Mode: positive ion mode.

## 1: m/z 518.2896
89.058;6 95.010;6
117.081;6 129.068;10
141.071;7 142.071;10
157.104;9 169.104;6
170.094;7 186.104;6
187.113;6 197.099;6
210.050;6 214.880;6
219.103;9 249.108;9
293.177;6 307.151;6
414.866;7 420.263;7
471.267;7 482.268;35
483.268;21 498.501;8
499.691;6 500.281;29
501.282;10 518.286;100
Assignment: Losses from the precursor: 2 H2O to 482.268. No formula scored well. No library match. Observed at 3.5 min.

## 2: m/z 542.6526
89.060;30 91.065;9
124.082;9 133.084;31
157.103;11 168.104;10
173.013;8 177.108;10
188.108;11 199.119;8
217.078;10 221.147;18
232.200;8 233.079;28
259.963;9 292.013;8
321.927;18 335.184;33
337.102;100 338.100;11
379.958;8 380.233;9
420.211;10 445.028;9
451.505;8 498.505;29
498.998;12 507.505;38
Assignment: Fragments with one fitting formula: 89.060 C4H9O2+. No formula scored well. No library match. Observed at 3.7 min.

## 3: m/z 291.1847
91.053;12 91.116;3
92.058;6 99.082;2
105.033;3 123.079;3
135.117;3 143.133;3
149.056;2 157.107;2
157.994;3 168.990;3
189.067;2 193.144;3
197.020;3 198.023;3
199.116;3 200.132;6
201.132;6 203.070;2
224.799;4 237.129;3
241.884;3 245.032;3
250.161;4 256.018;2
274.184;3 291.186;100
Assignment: Best ion formula, uncertain: C20H23N2+. A better scan would help confirm this. Observed at 3.7 min.

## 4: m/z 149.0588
77.041;2 79.055;1 [C6H7+ (loss of C3H2O2)]
104.985;1 105.034;25 [C7H5O+ (loss of C2H4O)]
130.066;1 134.012;1
146.187;1 149.060;100 [C9H9O2+ precursor]
Assignment: Best ion formula, uncertain: C9H9O2+. A better scan would help confirm this. Observed at 4.1 min.
Ranked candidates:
  Cinnamic acid, O=C(O)C=Cc1ccccc1 as [M+H]+ (0.15)
  Vinyl benzoate, C=COC(=O)c1ccccc1 as [M+H]+ (0.05)
  2-Hydroxyethyl benzoate, O=C(OCCO)c1ccccc1 as [M+H-H2O]+ (0.03)
  not listed (0.77)

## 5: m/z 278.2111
109.103;3 115.967;4
134.062;7 149.020;4
150.054;4 [C8H8NO2+] 151.063;65 [C8H9NO2+•]
152.034;4 152.065;9
165.161;4 166.086;68 [C9H12NO2+]
167.089;13 189.131;4
194.094;3 195.093;5
198.954;3 201.045;3
205.170;5 213.146;3
235.170;3 [C15H23O2+ (loss of C2H5N)] 245.222;4
278.212;100 [C17H28NO2+ precursor]
Assignment: Likely 2-Ethylhexyl 4-(dimethylamino)benzoate, CCCCC(CC)COC(=O)c1ccc(N(C)C)cc1 (C17H27NO2, [M+H]+). A better scan would help confirm this. Observed at 7.1 min.
Ranked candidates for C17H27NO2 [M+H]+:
  2-Ethylhexyl 4-(dimethylamino)benzoate, CCCCC(CC)COC(=O)c1ccc(N(C)C)cc1 (0.75)
  octyl 4-(dimethylamino)benzoate, CCCCCCCCOC(=O)c1ccc(N(C)C)cc1 (0.07)
  not listed (0.18)

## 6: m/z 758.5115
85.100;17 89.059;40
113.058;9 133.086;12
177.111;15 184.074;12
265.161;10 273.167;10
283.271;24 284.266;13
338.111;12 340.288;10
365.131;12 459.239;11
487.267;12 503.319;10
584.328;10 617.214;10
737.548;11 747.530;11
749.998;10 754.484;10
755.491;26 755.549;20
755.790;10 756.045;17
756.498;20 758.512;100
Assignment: Fragments with one fitting formula: 89.059 C4H9O2+, 85.100 C6H13+. No formula scored well. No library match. Observed at 7.4 min.

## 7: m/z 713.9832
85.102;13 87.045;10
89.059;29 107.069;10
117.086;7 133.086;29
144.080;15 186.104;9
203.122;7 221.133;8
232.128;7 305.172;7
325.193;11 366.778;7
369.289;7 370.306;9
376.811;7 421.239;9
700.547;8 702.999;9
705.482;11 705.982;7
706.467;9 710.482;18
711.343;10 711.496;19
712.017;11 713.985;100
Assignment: Fragments with one fitting formula: 144.080 C10H10N+, 133.086 C6H13O3+, 89.059 C4H9O2+, 85.102 C6H13+. No formula scored well. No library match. Observed at 7.5 min.

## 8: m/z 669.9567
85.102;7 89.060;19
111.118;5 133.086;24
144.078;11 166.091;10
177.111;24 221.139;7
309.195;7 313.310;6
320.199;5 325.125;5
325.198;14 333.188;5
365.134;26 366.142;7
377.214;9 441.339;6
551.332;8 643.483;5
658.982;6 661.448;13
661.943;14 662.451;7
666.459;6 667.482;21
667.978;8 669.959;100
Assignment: Fragments with one fitting formula: 133.086 C6H13O3+, 89.060 C4H9O2+, 85.102 C6H13+. No formula scored well. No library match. Observed at 7.5 min.

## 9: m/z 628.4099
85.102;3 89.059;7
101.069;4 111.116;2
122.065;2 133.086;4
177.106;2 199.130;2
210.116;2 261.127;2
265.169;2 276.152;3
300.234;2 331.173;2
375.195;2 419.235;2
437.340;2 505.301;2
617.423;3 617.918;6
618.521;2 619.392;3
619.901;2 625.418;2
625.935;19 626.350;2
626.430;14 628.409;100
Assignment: Fragments with one fitting formula: 133.086 C6H13O3+, 111.116 C8H15+, 89.059 C4H9O2+, 85.102 C6H13+. No formula scored well. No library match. Observed at 7.5 min.

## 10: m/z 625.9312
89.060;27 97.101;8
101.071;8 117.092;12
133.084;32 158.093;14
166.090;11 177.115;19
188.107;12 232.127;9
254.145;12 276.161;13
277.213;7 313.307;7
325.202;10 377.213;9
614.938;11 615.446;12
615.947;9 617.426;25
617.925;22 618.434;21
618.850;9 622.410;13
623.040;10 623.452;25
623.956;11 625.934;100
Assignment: Fragments with one fitting formula: 101.071 C4H9N2O+, 97.101 C7H13+, 89.060 C4H9O2+. No formula scored well. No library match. Observed at 7.5 min.

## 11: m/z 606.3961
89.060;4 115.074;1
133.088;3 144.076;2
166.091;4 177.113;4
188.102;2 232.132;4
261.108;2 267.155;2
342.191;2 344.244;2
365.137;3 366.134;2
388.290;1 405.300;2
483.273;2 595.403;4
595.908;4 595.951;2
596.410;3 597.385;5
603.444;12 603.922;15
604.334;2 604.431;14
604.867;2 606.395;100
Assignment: Fragments with one fitting formula: 144.076 C5H10N3O2+, 89.060 C4H9O2+. No formula scored well. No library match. Observed at 7.6 min.

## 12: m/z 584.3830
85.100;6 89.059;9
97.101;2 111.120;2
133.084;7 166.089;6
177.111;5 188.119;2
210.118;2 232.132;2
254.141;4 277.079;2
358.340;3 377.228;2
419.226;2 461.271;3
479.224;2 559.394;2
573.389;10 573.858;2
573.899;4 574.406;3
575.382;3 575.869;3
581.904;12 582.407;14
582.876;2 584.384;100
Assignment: Fragments with one fitting formula: 97.101 C7H13+, 89.059 C4H9O2+, 85.100 C6H13+. No formula scored well. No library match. Observed at 7.6 min.

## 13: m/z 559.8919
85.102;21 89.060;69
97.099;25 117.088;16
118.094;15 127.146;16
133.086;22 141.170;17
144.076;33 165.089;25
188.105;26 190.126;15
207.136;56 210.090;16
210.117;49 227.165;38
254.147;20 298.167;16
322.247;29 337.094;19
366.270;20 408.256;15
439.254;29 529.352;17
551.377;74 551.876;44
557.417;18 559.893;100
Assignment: Fragments with one fitting formula: 144.076 C5H10N3O2+, 89.060 C4H9O2+, 85.102 C6H13+. No formula scored well. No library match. Observed at 7.6 min.

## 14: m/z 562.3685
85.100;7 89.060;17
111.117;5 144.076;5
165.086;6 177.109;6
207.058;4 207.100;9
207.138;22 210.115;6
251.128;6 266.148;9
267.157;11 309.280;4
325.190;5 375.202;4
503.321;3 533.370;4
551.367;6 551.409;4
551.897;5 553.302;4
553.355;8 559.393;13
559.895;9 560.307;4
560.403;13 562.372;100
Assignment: Fragments with one fitting formula: 144.076 C5H10N3O2+, 111.117 C8H15+, 89.060 C4H9O2+. No formula scored well. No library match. Observed at 7.6 min.

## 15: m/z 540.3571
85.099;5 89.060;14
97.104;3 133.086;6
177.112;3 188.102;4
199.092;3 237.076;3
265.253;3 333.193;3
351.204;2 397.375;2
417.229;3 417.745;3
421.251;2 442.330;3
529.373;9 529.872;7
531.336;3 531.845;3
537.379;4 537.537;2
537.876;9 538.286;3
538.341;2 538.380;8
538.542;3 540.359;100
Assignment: Fragments with one fitting formula: 133.086 C6H13O3+, 89.060 C4H9O2+. No formula scored well. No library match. Observed at 7.6 min.

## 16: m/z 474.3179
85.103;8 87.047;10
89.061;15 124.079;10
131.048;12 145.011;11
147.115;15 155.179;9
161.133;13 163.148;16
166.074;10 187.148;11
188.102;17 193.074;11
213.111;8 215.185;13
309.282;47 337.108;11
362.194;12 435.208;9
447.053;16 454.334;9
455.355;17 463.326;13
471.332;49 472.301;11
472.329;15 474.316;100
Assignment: Fragments with one fitting formula: 163.148 C12H19+, 155.179 C11H23+. No formula scored well. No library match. Observed at 7.7 min.

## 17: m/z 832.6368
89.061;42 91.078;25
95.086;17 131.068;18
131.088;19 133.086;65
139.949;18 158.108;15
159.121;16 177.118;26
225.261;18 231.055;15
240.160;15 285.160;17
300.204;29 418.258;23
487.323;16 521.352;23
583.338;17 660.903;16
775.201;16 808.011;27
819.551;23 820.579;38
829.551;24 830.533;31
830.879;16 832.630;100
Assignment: Fragments with one fitting formula: 133.086 C6H13O3+, 95.086 C7H11+. No formula scored well. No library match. Observed at 7.7 min.

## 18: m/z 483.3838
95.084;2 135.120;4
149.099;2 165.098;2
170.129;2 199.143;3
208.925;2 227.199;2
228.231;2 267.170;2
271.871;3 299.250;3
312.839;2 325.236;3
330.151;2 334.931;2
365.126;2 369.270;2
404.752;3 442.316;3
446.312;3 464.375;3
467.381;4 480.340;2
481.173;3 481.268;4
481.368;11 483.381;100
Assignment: Best ion formula, uncertain: C32H51O3+. Observed at 8.2 min.

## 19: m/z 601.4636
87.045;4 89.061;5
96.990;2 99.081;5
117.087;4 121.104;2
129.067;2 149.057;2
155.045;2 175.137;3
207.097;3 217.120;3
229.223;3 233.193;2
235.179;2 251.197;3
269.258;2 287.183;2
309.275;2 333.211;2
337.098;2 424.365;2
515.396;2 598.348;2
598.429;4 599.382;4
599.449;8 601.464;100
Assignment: Fragments with one fitting formula: 155.045 C6H7N2O3+, 99.081 C6H11O+, 87.045 C4H7O2+. No formula scored well. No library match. Observed at 8.5 min.

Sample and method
Organism or sample type: Homo sapiens
Acquired on: maXis
Material: feces
Title: Danone fermentation study
